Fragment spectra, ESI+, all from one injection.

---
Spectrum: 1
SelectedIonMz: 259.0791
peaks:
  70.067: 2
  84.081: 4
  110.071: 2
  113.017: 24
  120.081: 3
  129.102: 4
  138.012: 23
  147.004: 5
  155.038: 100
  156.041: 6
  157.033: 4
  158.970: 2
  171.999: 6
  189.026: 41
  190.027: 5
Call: Likely N=C(N)CCSCc1csc(N=C(N)N)n1 (C8H14N6S2, [M+H]+). Estimated probability 0.76. Retention 172 s.
Peak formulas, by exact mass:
  84.081: C5H10N+
  113.017: C4H5N2S+
  138.012: C5H4N3S+
  147.004: C4H7N2S2+
  155.038: C5H7N4S+ (*Cc1csc(N=C(N)N)n1)
  171.999: C5H6N3S2+
  189.026: C5H9N4S2+ (*SCc1csc(N=C(N)N)n1)
Chance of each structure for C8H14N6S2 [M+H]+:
  N=C(N)CCSCc1csc(N=C(N)N)n1 76%
  not listed 24%

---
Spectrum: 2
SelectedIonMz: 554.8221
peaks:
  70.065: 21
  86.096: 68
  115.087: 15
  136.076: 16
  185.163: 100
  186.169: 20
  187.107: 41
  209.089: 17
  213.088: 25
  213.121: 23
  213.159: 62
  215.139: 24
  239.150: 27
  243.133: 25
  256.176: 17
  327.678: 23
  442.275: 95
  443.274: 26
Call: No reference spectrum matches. No formula scored well. Fragments with one fitting formula: 115.087 C5H11N2O+, 86.096 C5H12N+, 70.065 C4H8N+. Retention 224 s.

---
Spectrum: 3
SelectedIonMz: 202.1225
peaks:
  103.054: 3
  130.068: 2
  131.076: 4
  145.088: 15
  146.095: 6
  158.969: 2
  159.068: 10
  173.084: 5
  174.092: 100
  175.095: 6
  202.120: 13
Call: Best ion formula, uncertain: C13H16NO+. The call may need more than this one scan. Estimated probability 0.84. Retention 227 s.
Peak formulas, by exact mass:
  145.088: C10H11N+•
  146.095: C10H12N+
  174.092: C11H12NO+
Chance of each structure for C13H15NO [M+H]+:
  6-ethoxy-2,4-dimethylquinoline, CCOc1ccc2nc(C)cc(C)c2c1 47%
  not listed 53%

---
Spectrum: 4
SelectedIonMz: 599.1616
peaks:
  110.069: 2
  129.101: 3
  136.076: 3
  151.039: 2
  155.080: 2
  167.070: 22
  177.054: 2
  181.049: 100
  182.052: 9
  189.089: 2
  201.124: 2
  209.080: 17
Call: Best ion formula, uncertain: C26H31O16+. Estimated probability 0.53. Retention 230 s.
Peak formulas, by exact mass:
  167.070: C9H11O3+
  181.049: C9H9O4+
  209.080: C11H13O4+

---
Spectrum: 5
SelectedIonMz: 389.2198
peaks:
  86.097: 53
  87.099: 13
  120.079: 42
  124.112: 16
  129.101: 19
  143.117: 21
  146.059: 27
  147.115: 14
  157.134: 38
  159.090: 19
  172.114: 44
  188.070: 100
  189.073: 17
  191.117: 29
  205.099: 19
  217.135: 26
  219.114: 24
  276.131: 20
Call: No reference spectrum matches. No formula scored well. Fragments with one fitting formula: 157.134 C8H17N2O+, 124.112 C8H14N+. Retention 232 s.

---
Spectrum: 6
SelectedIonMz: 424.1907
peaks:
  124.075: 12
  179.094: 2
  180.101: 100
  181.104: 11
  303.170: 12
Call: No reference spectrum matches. Tentative formulas, best first: C20H30N3O5S+, score 0.08. Fragments with one fitting formula: 124.075 C7H10NO+. Retention 244 s.

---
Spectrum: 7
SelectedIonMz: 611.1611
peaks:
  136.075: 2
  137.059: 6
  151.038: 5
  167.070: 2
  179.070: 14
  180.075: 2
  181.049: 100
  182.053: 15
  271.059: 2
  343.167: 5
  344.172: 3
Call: Best ion formula, uncertain: C27H31O16+. Estimated probability 0.73. Retention 251 s.
Peak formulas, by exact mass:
  137.059: C8H9O2+
  151.038: C8H7O3+
  179.070: C10H11O3+
  181.049: C9H9O4+

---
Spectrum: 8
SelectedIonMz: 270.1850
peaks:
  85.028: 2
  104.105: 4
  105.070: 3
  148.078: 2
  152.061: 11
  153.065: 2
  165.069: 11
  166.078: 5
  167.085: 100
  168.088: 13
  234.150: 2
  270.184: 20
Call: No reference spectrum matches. Tentative formulas, best first: C18H24NO+, score 0.82. The first would be C18H23NO as [M+H]+. Retention 275 s.

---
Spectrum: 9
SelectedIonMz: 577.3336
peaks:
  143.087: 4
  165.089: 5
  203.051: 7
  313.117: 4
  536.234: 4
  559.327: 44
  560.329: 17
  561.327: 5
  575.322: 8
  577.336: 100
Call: Likely formula C30H50O9 ([M+Na]+, ion C30H50NaO9+). Retention 307 s.

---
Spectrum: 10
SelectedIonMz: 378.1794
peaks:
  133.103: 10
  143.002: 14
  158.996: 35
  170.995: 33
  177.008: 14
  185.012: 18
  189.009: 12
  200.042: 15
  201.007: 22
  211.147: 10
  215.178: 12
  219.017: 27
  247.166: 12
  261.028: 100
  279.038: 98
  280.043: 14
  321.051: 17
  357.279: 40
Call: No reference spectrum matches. No formula scored well. Retention 326 s.

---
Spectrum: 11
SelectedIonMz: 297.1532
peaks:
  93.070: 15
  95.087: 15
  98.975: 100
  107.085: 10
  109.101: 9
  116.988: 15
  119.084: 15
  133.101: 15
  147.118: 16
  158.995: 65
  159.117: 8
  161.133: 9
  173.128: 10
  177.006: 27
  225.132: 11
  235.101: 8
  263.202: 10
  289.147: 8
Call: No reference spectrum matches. No formula scored well. Fragments with one fitting formula: 173.128 C8H17N2O2+, 159.117 C12H15+, 133.101 C10H13+, 109.101 C8H13+, 107.085 C8H11+, 93.070 C7H9+. Retention 333 s.

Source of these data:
Source: Acinonyx jubatus
Instrument: maXis
Material: feces
Method: C18 positive ESI maXis
Treatment: original diet (Special Beef)
Health: healthy
Title: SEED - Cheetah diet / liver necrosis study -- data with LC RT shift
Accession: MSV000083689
